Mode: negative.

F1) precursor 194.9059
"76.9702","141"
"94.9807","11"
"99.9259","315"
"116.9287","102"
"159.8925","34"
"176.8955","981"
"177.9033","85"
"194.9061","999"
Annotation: Reads as inorganic or metal-containing ion. RT 998 s. CE 77.

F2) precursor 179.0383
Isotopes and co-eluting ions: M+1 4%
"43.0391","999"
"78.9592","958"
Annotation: Tentative composition C6H11O4S-. This scan alone may not settle the call. RT 998 s. CE 77.

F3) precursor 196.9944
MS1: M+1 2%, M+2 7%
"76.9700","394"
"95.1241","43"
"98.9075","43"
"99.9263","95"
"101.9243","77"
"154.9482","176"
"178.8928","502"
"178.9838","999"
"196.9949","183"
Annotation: Reads as inorganic or metal-containing ion. RT 1000 s. CE 77.

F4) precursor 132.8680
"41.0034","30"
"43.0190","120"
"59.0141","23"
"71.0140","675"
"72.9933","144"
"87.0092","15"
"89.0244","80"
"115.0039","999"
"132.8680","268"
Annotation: No annotation. The spectrum may be mixed. RT 998 s. CE 77.

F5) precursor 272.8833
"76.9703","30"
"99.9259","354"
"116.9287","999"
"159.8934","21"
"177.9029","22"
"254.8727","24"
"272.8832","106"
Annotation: Reads as inorganic or metal-containing ion. This scan alone may not settle the call. RT 1000 s. CE 77.

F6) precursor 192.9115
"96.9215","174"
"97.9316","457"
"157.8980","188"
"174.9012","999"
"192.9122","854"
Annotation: Reads as inorganic or metal-containing ion. This scan alone may not settle the call. RT 998 s. CE 77.

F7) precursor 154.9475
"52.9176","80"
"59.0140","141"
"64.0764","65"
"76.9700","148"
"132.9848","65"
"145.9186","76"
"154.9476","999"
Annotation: Tentative composition C2H3O4S2-. This scan alone may not settle the call. The spectrum may be mixed. RT 1000 s. CE 77.
Assigned peaks: 154.9476 precursor; 76.9700 CHO2S- (loss of CH2O2S); 59.0140 C2H3O2- (loss of O2S2)

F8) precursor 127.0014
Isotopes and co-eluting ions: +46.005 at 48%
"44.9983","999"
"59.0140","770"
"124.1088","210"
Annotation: Reads as salt cluster ion (C3H4O4Na-). This scan alone may not settle the call. RT 998 s. CE 77.

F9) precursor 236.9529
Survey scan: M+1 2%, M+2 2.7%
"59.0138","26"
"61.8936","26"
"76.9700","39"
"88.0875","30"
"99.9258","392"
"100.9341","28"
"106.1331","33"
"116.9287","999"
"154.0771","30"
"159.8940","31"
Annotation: Reads as inorganic or metal-containing ion. This scan alone may not settle the call. RT 997 s. CE 77.

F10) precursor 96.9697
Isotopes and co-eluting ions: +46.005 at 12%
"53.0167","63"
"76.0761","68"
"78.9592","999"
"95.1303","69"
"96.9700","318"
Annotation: Tentative composition CH2ClO3-. RT 996 s. CE 77.
Assigned peaks: 96.9700 precursor; 78.9592 CClO2- (loss of H2O)
Structure candidates for CH3ClO3 [M-H]-, most likely first: chloromethanetriol, OC(O)(O)Cl: 0.37; something else: 0.63

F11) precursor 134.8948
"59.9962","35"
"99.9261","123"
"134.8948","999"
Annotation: Reads as inorganic or metal-containing ion. This scan alone may not settle the call. RT 999 s. CE 77.

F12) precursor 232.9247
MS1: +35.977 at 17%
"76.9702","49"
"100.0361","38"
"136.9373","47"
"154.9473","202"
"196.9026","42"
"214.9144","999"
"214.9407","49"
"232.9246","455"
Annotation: Reads as inorganic or metal-containing ion. RT 998 s. CE 77.

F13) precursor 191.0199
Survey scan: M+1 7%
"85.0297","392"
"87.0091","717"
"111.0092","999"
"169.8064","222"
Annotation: Likely Citric acid, O=C(O)CC(O)(CC(=O)O)C(=O)O or a close isomer (C6H8O7, [M-H]-). RT 1000 s. CE 77.
Assigned peaks: 111.0092 C5H3O3- (loss of CH4O4); 87.0091 C3H3O3- (loss of C3H4O4); 85.0297 C4H5O2- (loss of C2H2O5)
Structure candidates for C6H8O7 [M-H]-, most likely first: Citric acid, O=C(O)CC(O)(CC(=O)O)C(=O)O: 0.48; 2-(dioxiran-3-ylmethyl)-2-hydroxybutanedioic acid, O=C(O)CC(O)(CC1OO1)C(=O)O: 0.06; Glucaro-1,4-lactone, O=C1OC(C(O)C(=O)O)C(O)C1O: 0.03; something else: 0.43

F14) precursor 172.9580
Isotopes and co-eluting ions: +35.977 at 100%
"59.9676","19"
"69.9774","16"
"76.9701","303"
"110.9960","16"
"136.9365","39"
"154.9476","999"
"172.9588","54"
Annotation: Tentative composition C2H5O5S2-. Another ion of the same compound would help confirm this. RT 998 s. CE 77.
Assigned peaks: 172.9588 precursor; 154.9476 C2H3O4S2- (loss of H2O); 76.9701 CHO2S- (loss of CH4O3S)

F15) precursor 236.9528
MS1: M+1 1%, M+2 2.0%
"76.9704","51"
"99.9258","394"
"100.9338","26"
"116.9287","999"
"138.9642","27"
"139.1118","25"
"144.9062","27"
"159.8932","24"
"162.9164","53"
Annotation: Reads as inorganic or metal-containing ion. This scan alone may not settle the call. RT 1000 s. CE 77.

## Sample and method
Sample origin: Escherichia coli
Instrument: Thermo Orbitrap Exploris 240
Run details: time: 4 h; treatment: untreated growth control; material: bacterial cell pellet; strain: clinical isolate
Title: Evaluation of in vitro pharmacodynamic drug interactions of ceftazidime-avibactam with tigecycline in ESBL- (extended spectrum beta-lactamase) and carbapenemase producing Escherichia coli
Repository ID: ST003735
